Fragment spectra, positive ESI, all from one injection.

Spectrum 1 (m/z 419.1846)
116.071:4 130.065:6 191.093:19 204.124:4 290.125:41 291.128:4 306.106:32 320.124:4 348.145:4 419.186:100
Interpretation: Small ions: 130.065 C9H8N+, 116.071 C5H10NO2+. tR 2.3 min.

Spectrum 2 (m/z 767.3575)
195.113:21[C10H15N2O2+] 227.103:21[C10H15N2O4+] 296.124:20 296.160:24 324.155:100 409.245:14 437.240:21 501.230:13 522.219:26 569.293:50
Interpretation: Ion C33H51N8O13+, likely [M+H]+ of C33H50N8O13; structure open. Class: Polypeptides. tR 2.4 min.

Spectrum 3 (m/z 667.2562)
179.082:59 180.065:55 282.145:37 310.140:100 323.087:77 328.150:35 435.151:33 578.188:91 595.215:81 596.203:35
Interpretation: Formula candidates: C27H43N2O17+ (score 0.17, explains 100%). tR 2.4 min.

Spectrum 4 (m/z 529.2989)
116.071:33[C5H10NO2+] 157.097:75[C7H13N2O2+] 169.134:43[C9H17N2O+] 185.092:100[C8H13N2O3+] 197.128:54[C10H17N2O2+] 266.150:47[C13H20N3O3+] 284.161:87[C13H22N3O4+] 286.176:34[C13H24N3O4+] 341.182:47[C15H25N4O5+] 529.297:77[precursor]
Interpretation: Ion formula probably C23H41N6O8+. tR 2.4 min.

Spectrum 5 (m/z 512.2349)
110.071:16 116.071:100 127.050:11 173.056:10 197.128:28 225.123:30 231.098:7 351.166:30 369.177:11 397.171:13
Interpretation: Small ions: 173.056 C6H9N2O4+, 127.050 C5H7N2O2+, 116.071 C5H10NO2+. tR 2.4 min.

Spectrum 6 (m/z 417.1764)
143.118:38[C7H15N2O+] 159.092:31[C10H11N2+] 171.113:29[C8H15N2O2+] 185.092:100[C8H13N2O3+] 188.071:40[C11H10NO2+] 204.124:26 213.087:44[C9H13N2O4+] 247.129:40[C10H19N2O5+] 263.139:50[C14H19N2O3+] 302.150:64[C16H20N3O3+]
Interpretation: Ion C20H25N4O6+, likely [M+H]+ of C20H24N4O6; structure open. tR 2.4 min.
Structure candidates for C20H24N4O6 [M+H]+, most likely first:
- NC(CC(=O)O)C(=O)N1CCCC1C(=O)NC(Cc1c[nH]c2ccccc12)C(=O)O 0.11
- O=C(O)CC(NC(=O)C1CCCN1)C(=O)NC(Cc1c[nH]c2ccccc12)C(=O)O 0.07
- CC=C(NC(=O)CNC(=O)C(C)O)C(=O)NC(Cc1c[nH]c2ccccc12)C(=O)O (in silico) 0.03
- something else 0.79

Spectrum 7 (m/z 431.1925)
116.071:8[C5H10NO2+] 120.081:9[C8H10N+] 159.092:20[C10H11N2+] 162.076:11[C6H12NO4+] 169.097:10[C8H13N2O2+] 181.097:41[C9H13N2O2+] 188.071:100[C11H10NO2+] 205.097:57[C11H13N2O2+] 209.092:43[C10H13N2O3+] 302.150:14[C16H20N3O3+]
Interpretation: Ion formula probably C21H27N4O6+. tR 2.4 min.

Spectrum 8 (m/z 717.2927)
102.055:23[C4H8NO2+] 213.087:20[C9H13N2O4+] 227.066:21 243.134:23 245.077:100 324.119:14[C14H18N3O6+] 342.130:20[C14H20N3O7+] 356.109:16[C14H18N3O8+] 439.146:14 457.156:36
Interpretation: Ion C29H45N6O15+, likely [M+H]+ of C29H44N6O15; structure open. tR 2.5 min.

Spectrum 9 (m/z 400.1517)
116.071:4[C5H10NO2+] 120.081:3[C8H10N+] 128.032:6[C3H7NNaO3+] 171.113:4[C8H15N2O2+] 215.139:5[C10H19N2O3+] 267.114:27[C11H20N2NaO2S+] 295.109:15[C12H20N2NaO3S+] 313.119:25[C12H22N2NaO4S+ (loss of C3H5NO2)] 382.141:15[C15H25N3NaO5S+ (loss of H2O)] 400.151:100[precursor]
Interpretation: Ion formula probably C15H27N3NaO6S+. tR 2.5 min.

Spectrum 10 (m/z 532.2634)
143.118:41[C7H15N2O+] 171.113:37[C8H15N2O2+] 187.144:10[C9H19N2O2+] 201.123:47[C9H17N2O3+] 215.139:17[C10H19N2O3+] 229.118:31[C10H17N2O4+] 247.129:19[C10H19N2O5+] 286.140:100[C12H20N3O5+] 293.149:12[C15H21N2O4+] 302.150:10
Interpretation: Ion formula probably C22H38N5O10+. This scan alone may not settle the call. tR 2.5 min.

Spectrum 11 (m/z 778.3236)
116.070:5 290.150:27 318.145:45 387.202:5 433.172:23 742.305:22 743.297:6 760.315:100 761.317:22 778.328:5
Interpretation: Losses from the precursor: H2O to 760.315, 2 H2O to 742.305. Small ions: 116.070 C5H10NO2+. tR 2.5 min.

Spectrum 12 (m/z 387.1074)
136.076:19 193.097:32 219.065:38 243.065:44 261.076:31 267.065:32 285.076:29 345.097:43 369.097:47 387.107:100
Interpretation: Losses from the precursor: H2O to 369.097, C2H2O to 345.097. Small ions: 136.076 C8H10NO+. Formula candidates: C21H15N4O4+ (score 0.10, explains 97%). tR 2.6 min.

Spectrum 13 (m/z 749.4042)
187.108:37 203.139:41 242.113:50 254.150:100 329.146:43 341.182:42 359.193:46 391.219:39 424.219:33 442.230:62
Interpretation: Unknown. tR 2.6 min.

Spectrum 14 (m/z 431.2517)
116.071:28[C5H10NO2+] 120.081:31[C8H10N+] 141.066:16[C6H9N2O2+] 159.077:38[C6H11N2O3+] 159.092:18[C10H11N2+] 169.097:24[C8H13N2O2+] 187.071:100[C7H11N2O4+] 188.070:16[C11H10NO2+] 245.186:85[C12H25N2O3+] 300.155:21[C13H22N3O5+]
Interpretation: Ion C19H35N4O7+, likely [M+H]+ of C19H34N4O7; structure open. This scan alone may not settle the call. tR 2.6 min.

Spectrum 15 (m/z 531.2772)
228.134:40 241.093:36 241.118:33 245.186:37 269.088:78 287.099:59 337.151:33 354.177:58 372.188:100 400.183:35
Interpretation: Unknown. tR 2.7 min.

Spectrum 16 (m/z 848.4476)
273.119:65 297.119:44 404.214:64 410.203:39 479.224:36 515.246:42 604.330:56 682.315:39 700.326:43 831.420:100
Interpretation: Losses from the precursor: NH3 to 831.420. tR 2.7 min.

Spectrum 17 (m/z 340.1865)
116.071:100[C5H10NO2+] 188.071:16 197.128:24[C10H17N2O2+] 205.097:11[C11H13N2O2+]
Interpretation: [M+H]+ of C16H25N3O5; a weak lead is CCC(C)C(NC(=O)C1CCC(=O)N1)C(=O)N1CCCC1C(=O)O or something close to it. tR 2.7 min.
Structure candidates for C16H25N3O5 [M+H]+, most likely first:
- CCC(C)C(NC(=O)C1CCC(=O)N1)C(=O)N1CCCC1C(=O)O 0.56
- CC(C)CC(NC(=O)C1CCC(=O)N1)C(=O)N1CCCC1C(=O)O 0.11
- something else 0.33

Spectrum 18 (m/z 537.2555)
116.071:14[C5H10NO2+] 120.081:56[C8H10N+] 129.102:19[C6H13N2O+] 132.102:22[C6H14NO2+] 197.129:23[C10H17N2O2+] 226.155:20[C11H20N3O2+] 243.134:100[C11H19N2O4+] 249.124:89[C13H17N2O3+] 277.118:71[C14H17N2O4+] 406.159:14[C19H24N3O7+]
Interpretation: Ion C25H37N4O9+, likely [M+H]+ of C25H36N4O9; structure open. tR 2.7 min.
Structure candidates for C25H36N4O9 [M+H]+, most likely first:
- CCC(C)C(NC(=O)C(CCC(=O)O)NC(=O)C(CCC(=O)O)NC(=O)C(N)Cc1ccccc1)C(=O)O 0.20
- CC(C)CC(NC(=O)C(CCC(=O)O)NC(=O)C(CCC(=O)O)NC(=O)C(N)Cc1ccccc1)C(=O)O (in silico) 0.04
- something else 0.76

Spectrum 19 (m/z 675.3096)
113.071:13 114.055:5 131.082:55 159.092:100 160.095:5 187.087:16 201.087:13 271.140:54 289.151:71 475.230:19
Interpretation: Small ions: 159.092 C10H11N2+, 131.082 C5H11N2O2+, 114.055 C5H8NO2+, 113.071 C5H9N2O+. Formula candidates: C29H47N4O14+ (score 0.08, explains 100%). tR 2.7 min.

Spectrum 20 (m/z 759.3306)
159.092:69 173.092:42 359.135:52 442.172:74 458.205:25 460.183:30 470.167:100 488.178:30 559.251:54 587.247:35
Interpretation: Small ions: 173.092 C7H13N2O3+, 159.092 C10H11N2+. tR 2.8 min.

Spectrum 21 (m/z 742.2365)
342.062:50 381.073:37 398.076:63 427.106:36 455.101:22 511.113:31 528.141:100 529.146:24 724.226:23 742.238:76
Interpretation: Losses from the precursor: H2O to 724.226. tR 2.8 min.

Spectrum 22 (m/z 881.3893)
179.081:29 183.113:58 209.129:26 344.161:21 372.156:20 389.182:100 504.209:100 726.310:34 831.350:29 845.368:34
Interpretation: Losses from the precursor: 2 H2O to 845.368. tR 2.8 min.

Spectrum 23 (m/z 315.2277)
129.102:100[C6H13N2O+] 130.065:19[C9H8N+] 155.081:18[C7H11N2O2+] 188.071:20 242.118:16 270.112:22 270.124:16 283.108:26 297.217:27[C16H29N2O3+ (loss of H2O)] 315.228:17[precursor]
Interpretation: Ion formula probably C16H31N2O4+. tR 2.8 min.

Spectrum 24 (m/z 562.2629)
169.097:5[C8H13N2O2+] 229.155:7[C11H21N2O3+] 245.129:6[C14H17N2O2+] 316.166:7[C17H22N3O3+] 397.187:5[C21H25N4O4+] 516.260:7[C29H34N5O4+ (loss of CH2O2)] 534.271:17[C29H36N5O5+ (loss of CO)] 535.275:4 544.255:18[C30H34N5O5+ (loss of H2O)] 562.266:100[precursor]
Interpretation: Ion formula probably C30H36N5O6+. tR 2.8 min.

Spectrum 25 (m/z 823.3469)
120.081:96[C8H10N+] 187.071:52[C7H11N2O4+] 201.123:25[C9H17N2O3+] 229.118:30 263.103:33 334.140:24 344.145:31 378.130:100 415.181:28 449.167:27
Interpretation: Ion C35H51N8O15+, likely [M+H]+ of C35H50N8O15; structure open. tR 2.8 min.

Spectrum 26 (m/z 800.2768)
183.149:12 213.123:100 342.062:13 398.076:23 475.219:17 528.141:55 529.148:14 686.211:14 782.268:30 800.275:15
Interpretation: Losses from the precursor: H2O to 782.268. tR 2.9 min.

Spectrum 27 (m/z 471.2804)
116.071:20[C5H10NO2+] 183.149:52[C10H19N2O+] 211.144:29[C11H19N2O2+] 215.139:24[C10H19N2O3+] 227.103:12[C10H15N2O4+] 229.155:35[C11H21N2O3+] 243.134:100[C11H19N2O4+] 340.187:13[C16H26N3O5+] 358.197:21[C16H28N3O6+] 471.283:9[precursor]
Interpretation: Ion formula probably C22H39N4O7+. The call may need more than this one scan. tR 2.9 min.

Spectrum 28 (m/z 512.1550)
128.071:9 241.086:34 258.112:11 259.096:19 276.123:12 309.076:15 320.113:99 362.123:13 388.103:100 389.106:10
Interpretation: Losses from the precursor: C8H13NO5 to 309.076. Small ions: 128.071 C6H10NO2+. tR 3.0 min.

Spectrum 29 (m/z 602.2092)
231.076:100[C12H11N2O3+] 232.080:7 232.108:17[C12H14N3O2+] 233.092:6[C12H13N2O3+] 276.098:18[C13H14N3O4+] 384.119:7[C19H18N3O6+] 412.114:63[C20H18N3O7+] 413.117:9 438.198:6[C19H28N5O7+] 466.193:14[C20H28N5O8+]
Interpretation: Ion formula probably C27H32N5O11+. Another ion of the same compound would help confirm this. tR 3.0 min.

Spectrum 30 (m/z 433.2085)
155.081:11[C7H11N2O2+] 159.092:15[C10H11N2+] 183.113:13[C9H15N2O2+] 188.071:100[C11H10NO2+] 201.123:33[C9H17N2O3+] 205.097:53[C11H13N2O2+] 229.118:17[C10H17N2O4+] 263.139:24[C14H19N2O3+] 302.150:10[C16H20N3O3+] 320.124:29[C15H18N3O5+]
Interpretation: [M+H]+ of C21H28N4O6; a weak lead is CC(C)CC(N)C(=O)NC(CC(=O)O)C(=O)NC(Cc1c[nH]c2ccccc12)C(=O)O or something close to it. Class: Polypeptides. tR 3.0 min.

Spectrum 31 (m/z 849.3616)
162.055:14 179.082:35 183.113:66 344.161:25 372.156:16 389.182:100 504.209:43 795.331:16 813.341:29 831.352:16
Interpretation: Losses from the precursor: H2O to 831.352, 2 H2O to 813.341, 3 H2O to 795.331. tR 3.0 min.

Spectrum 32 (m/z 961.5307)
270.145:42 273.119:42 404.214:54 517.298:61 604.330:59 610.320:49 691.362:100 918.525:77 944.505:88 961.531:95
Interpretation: Losses from the precursor: NH3 to 944.505, HNCO to 918.525. tR 3.0 min.

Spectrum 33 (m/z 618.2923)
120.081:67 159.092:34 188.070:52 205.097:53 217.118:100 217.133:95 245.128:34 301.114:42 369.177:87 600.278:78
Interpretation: Small ions: 159.092 C10H11N2+, 120.081 C8H10N+. tR 3.1 min.

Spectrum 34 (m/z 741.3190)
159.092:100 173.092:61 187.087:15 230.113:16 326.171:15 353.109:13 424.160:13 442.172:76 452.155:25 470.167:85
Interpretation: Small ions: 173.092 C7H13N2O3+, 159.092 C10H11N2+. tR 3.1 min.

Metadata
Organism or sample type: Streptomyces sp.
Instrument: Q Exactive
Study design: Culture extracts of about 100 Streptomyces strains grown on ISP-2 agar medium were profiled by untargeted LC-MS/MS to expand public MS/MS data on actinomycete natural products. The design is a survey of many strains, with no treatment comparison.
Run details: time: 14 days; method: C18 reversed phase, positive mode DDA, Q Exactive; material: culture extract; medium: ISP-2 agar; extract: methanol
Study: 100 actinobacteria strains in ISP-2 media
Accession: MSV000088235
